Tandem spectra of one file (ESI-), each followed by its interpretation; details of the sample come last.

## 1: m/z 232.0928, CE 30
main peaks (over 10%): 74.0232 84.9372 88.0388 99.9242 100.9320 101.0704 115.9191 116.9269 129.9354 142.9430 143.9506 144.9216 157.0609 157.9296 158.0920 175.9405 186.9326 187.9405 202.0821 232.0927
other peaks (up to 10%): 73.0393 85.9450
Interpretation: Ion C8H14N3O5-, likely [M-H]- of C8H15N3O5; structure open. Some main peaks are unassigned, so the spectrum may be mixed. The spectrum may be mixed. RT 9.2 min.

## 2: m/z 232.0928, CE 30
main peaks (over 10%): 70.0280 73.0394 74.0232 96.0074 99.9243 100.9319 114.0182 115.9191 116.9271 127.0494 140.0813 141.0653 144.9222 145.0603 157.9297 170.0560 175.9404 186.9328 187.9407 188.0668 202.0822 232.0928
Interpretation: Ion C8H14N3O5-, likely [M-H]- of C8H15N3O5; structure open. The spectrum may be mixed. RT 9.5 min.

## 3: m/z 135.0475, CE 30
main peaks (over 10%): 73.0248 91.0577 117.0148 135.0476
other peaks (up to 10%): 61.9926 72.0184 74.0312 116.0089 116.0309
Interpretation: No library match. Candidate ion formulas, none certain: C5H11O2S- (score 0.15, explains 41%). Precursor loses CO2 to 91.0577. RT 9.4 min.

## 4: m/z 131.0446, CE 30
main peaks (over 10%): 74.0232 [C2H4NO2- (C2H3NO lost)] 75.0990 78.9797 87.0548 [C3H7N2O- (CO2 lost)] 131.0444 [C4H7N2O3- precursor]
Interpretation: Tentatively Glycyl-glycine, NCC(=O)NCC(=O)O or a related isomer (C4H8N2O3, [M-H]-). RT 9.3 min.
Chance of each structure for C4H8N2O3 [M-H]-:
- Glycyl-glycine, NCC(=O)NCC(=O)O (36%)
- not listed (64%)

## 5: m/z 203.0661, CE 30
main peaks (over 10%): 73.0390 [C2H5N2O-] 74.0232 [C2H4NO2-] 102.0545 [C4H8NO2-] 115.0860 [C5H11N2O- (C2O4 lost)] 128.0336 [C5H6NO3- (C2H5NO2 lost)] 141.0658 [C6H9N2O2- (CH2O3 lost)] 159.0761 [C6H11N2O3- (CO2 lost)] 185.0555 [C7H9N2O4- (H2O lost)] 203.0662 [C7H11N2O5- precursor]
other peaks (up to 10%): 59.0125 82.0737 86.0418 87.0549 [C3H7N2O-] 88.0389 100.0387 123.0548 141.0854 142.0695 146.0437
Interpretation: Likely glycyl-glutamate, NCC(=O)NC(CCC(=O)O)C(=O)O or a close isomer (C7H12N2O5, [M-H]-). Class: Carboxylic acids and derivatives. RT 9.2 min.
Chance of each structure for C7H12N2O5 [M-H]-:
- glycyl-glutamate, NCC(=O)NC(CCC(=O)O)C(=O)O (77%)
- not listed (23%)

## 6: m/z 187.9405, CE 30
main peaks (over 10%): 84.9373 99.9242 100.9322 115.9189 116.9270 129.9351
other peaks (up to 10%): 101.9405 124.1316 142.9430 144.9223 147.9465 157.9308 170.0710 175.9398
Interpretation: Reads as inorganic or metal-containing ion. RT 9.3 min.

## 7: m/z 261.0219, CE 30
main peaks (over 10%): 59.0123 [C2H3O2-] 72.9915 [C2HO3-] 113.0228 [C5H5O3-] 193.0341 [C6H9O7- (CHNaO2 lost)]
other peaks (up to 10%): 63.0378 71.0122 [C3H3O2-] 85.0280 [C4H5O2-] 101.0231 [C4H5O3-] 103.0020 [C3H3O4-] 131.0345 [C5H7O4-] 135.9980 224.2659
Interpretation: Ion C7H10NaO9-, likely [M-H+HCOONa]- of C6H10O7; structure open. Another ion of the same compound would help confirm this. RT 9.3 min.

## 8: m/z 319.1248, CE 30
main peaks (over 10%): 74.0231 [C2H4NO2-] 103.0492 [C3H7N2O2-] 145.0601 [C5H9N2O3-] 158.0923 [C6H12N3O2-] 215.1143 227.1131 [C9H15N4O3- (C2H4O4 lost)] 259.1039 271.1037 [C10H15N4O5- (CH4O2 lost)] 289.1139 [C10H17N4O6- (CH2O lost)] 319.1247 [C11H19N4O7- precursor]
other peaks (up to 10%): 73.0391 [C2H5N2O-] 88.0386 [C3H6NO2-] 175.9000 232.0923 [C8H14N3O5- (C3H5NO2 lost)]
Interpretation: Best ion formula, uncertain: C11H19N4O7-. Another ion of the same compound would help confirm this. RT 9.5 min.

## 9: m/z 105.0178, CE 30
main peaks (over 10%): 59.0124 [C2H3O2- (CH2O2 lost)] 72.9916 [C2HO3- (CH4O lost)] 75.0072 [C2H3O3- (CH2O lost)] 105.0178 [C3H5O4- precursor]
Interpretation: Best ion formula, uncertain: C3H5O4-. RT 9.2 min.

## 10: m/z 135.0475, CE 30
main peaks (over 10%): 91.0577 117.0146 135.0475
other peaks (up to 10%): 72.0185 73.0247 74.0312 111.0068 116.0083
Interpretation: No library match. Candidate ion formulas, none certain: C5H11O2S- (score 0.18, explains 40%). Precursor loses CO2 to 91.0577. RT 9.5 min.

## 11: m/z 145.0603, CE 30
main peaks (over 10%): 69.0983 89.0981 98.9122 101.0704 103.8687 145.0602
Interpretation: Best ion formula, uncertain: C5H9N2O3-. RT 9.2 min.

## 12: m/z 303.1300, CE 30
main peaks (over 10%): 74.0232 [C2H4NO2-] 87.0548 [C3H7N2O-] 144.0765 [C5H10N3O2-] 154.0128 [C6H4NO4-] 184.0711 [C7H10N3O3-] 242.0765 [C9H12N3O5- (C2H7NO lost)] 259.1039 303.1299 [C11H19N4O6- precursor]
Interpretation: Ion C11H19N4O6-, likely [M-H]- of C11H20N4O6; structure open. Class: Polypeptides. RT 9.4 min.

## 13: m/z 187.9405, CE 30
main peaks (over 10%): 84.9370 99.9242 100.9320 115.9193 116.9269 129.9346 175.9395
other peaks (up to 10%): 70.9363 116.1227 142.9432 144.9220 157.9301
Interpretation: Reads as inorganic or metal-containing ion. RT 9.1 min.

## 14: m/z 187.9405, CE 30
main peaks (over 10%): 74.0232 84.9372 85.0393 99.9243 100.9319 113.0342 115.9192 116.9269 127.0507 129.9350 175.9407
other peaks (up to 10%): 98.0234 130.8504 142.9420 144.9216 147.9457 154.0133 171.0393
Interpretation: Reads as inorganic or metal-containing ion. RT 9.3 min.

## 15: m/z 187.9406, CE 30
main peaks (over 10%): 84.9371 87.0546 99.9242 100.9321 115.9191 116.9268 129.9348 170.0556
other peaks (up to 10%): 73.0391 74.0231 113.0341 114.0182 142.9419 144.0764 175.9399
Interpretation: Reads as metal adduct ion. RT 9.4 min.

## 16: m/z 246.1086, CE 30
main peaks (over 10%): 73.0392 [C2H5N2O-] 127.0503 [C5H7N2O2-] 140.0811 [C6H10N3O-] 145.0602 [C5H9N2O3-] 158.0917 [C6H12N3O2- (C3H4O3 lost)] 184.0714 [C7H10N3O3- (C2H6O2 lost)] 202.0817 [C7H12N3O4- (C2H4O lost)] 246.1084 [C9H16N3O5- precursor]
other peaks (up to 10%): 56.8893 67.9516 95.9734 228.0988
Interpretation: Tentatively H-thr-gln-oh, CC(O)C(N)C(=O)NC(CCC(N)=O)C(=O)O or a related isomer (C9H17N3O5, [M-H]-). Class: Carboxylic acids and derivatives. RT 9.3 min.
Chance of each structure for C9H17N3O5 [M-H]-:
- H-thr-gln-oh, CC(O)C(N)C(=O)NC(CCC(N)=O)C(=O)O (68%)
- Glutaminyl-threonine, CC(O)C(NC(=O)C(N)CCC(N)=O)C(=O)O (4%)
- not listed (28%)

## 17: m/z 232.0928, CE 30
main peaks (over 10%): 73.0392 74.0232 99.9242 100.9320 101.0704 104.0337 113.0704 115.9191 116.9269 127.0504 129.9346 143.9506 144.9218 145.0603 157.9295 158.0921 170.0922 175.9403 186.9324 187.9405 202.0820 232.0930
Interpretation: Ion C8H14N3O5-, likely [M-H]- of C8H15N3O5; structure open. Some main peaks are unassigned, so the spectrum may be mixed. The spectrum may be mixed. RT 9.2 min.

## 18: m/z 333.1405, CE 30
main peaks (over 10%): 74.0232 [C2H4NO2-] 103.0501 [C3H7N2O2-] 131.0446 [C4H7N2O3-] 158.0919 [C6H12N3O2-] 198.9417 215.1142 232.0934 259.1036 271.1036 289.1146 333.1401 [C12H21N4O7- precursor]
other peaks (up to 10%): 73.0391 [C2H5N2O-] 73.9416 113.0347 [C4H5N2O2-] 127.0497 [C5H7N2O2-] 144.0402 [C4H6N3O3-] 241.1308
Interpretation: Best ion formula, uncertain: C12H21N4O7-. Another ion of the same compound would help confirm this. RT 9.3 min.

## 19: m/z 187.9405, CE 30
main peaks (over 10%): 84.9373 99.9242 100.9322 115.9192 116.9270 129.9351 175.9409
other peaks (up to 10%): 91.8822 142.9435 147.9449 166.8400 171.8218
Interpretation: Reads as inorganic or metal-containing ion. RT 9.2 min.

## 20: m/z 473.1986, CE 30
main peaks (over 10%): 74.0232 [C2H4NO2-] 128.0335 [C5H6NO3-] 159.0754 [C6H11N2O3-] 181.0610 [C8H9N2O3-] 185.0548 199.0709 212.1020 [C9H14N3O3-] 215.1132 [C8H15N4O3-] 216.0975 [C8H14N3O4-] 256.0919 [C10H14N3O5-] 455.1871 [C18H27N6O8- (H2O lost)] 473.1989 [C18H29N6O9- precursor]
other peaks (up to 10%): 141.0653 [C6H9N2O2-] 145.0607 [C5H9N2O3-] 158.0905 172.1094 244.1046 363.9293
Interpretation: Best ion formula, uncertain: C18H29N6O9-. RT 9.2 min.

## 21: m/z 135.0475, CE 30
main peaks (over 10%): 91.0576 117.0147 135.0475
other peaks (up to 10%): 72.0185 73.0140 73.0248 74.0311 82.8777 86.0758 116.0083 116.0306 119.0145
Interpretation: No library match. Candidate ion formulas, none certain: C5H11O2S- (score 0.09, explains 35%). Precursor loses CO2 to 91.0576. RT 9.4 min.

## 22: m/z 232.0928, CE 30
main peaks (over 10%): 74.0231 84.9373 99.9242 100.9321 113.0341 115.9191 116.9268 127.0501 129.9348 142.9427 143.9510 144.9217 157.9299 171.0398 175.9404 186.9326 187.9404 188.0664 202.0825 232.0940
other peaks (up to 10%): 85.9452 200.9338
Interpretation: Ion C8H14N3O5-, likely [M-H]- of C8H15N3O5; structure open. Some main peaks are unassigned, so the spectrum may be mixed. The spectrum may be mixed. RT 9.4 min.

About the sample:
Organism or sample type: Homo sapiens
Instrument: Thermo Q Exactive Plus Orbitrap
Material: jejunum lumen supernatant
Method: HILIC, negative mode
Time: time point 3
This injection: factor: Time point 3
Study: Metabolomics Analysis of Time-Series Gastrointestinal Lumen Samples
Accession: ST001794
